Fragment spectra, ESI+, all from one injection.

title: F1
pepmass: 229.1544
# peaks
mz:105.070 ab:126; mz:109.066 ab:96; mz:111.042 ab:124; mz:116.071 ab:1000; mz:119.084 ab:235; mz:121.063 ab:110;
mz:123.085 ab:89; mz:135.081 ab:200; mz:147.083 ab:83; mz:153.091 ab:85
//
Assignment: Ion formula probably C11H21N2O3+. Estimated probability 0.69. RT = 64 s.
Assigned peaks: m/z 105.070 C8H9+; m/z 109.066 C7H9O+; m/z 116.071 C5H10NO2+; m/z 135.081 C9H11O+; m/z 153.091 C9H13O2+

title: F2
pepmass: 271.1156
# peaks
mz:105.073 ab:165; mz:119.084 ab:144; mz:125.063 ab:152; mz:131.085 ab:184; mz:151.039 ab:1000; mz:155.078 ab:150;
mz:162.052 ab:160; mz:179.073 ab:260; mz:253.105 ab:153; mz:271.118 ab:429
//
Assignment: Ion formula probably C13H19O6+. The call may need more than this one scan. RT = 69 s

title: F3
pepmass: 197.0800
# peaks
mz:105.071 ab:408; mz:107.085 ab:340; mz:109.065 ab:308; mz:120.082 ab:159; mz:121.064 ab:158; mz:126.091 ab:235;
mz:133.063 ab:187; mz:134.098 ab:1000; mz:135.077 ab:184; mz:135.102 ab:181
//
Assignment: Mass differences fit CH2O2 + H2O to 133.063. Fragments with one fitting formula: 109.065 C7H9O+, 107.085 C8H11+. RT = 69 s

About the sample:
Organism or sample type: Atta texana
Instrument: maXis
Setting: fungus garden layer A
Method: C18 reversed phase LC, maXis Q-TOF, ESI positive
Material: fungus garden
Extract: dichloromethane-methanol (2:1)
Study: 3D Atta texana fungus garden deconstruction - raw data
